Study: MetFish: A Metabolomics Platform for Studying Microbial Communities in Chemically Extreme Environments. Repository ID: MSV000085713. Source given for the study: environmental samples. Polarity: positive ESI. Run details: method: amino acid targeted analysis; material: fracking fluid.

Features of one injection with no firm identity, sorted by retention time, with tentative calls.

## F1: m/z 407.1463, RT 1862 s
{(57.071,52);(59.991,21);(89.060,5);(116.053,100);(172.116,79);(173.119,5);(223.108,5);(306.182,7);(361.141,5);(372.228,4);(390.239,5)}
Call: Candidate ion formulas, none certain: C20H27N2O3S2+ 0.81. The first would be C20H26N2O3S2 as [M+H]+. If C20H27N2O3S2+: main product ions: 361.141 C19H25N2OS2+, 223.108 C11H15N2O3+, 172.116 C9H18NS+, 116.053 C5H10NS+, 59.991 CH2NS+, 57.071 C4H9+.

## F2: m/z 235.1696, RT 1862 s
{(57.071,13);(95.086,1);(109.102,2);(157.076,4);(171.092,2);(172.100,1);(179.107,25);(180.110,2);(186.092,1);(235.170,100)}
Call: Tentatively 3,5-Ditert-butyl-4-hydroxybenzaldehyde, CC(C)(C)c1cc(C=O)cc(C(C)(C)C)c1O or a related isomer (C15H22O2, [M+H]+).
Chance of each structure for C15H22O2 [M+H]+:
  3,5-Ditert-butyl-4-hydroxybenzaldehyde, CC(C)(C)c1cc(C=O)cc(C(C)(C)C)c1O (0.43)
  3,5-Di-tert-butylsalicylaldehyde, CC(C)(C)c1cc(C=O)c(O)c(C(C)(C)C)c1 (0.06)
  not listed (0.51)
Peaks:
  235.170 = C15H23O2+ precursor
  179.107 = C11H15O2+
  109.102 = C8H13+
  95.086 = C7H11+
  57.071 = C4H9+

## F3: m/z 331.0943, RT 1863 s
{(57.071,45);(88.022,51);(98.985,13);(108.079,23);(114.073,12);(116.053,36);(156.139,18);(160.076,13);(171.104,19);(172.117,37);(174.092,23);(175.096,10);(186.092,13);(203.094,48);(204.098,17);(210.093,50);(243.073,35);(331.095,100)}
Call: Small ions: 57.071 C4H9+.
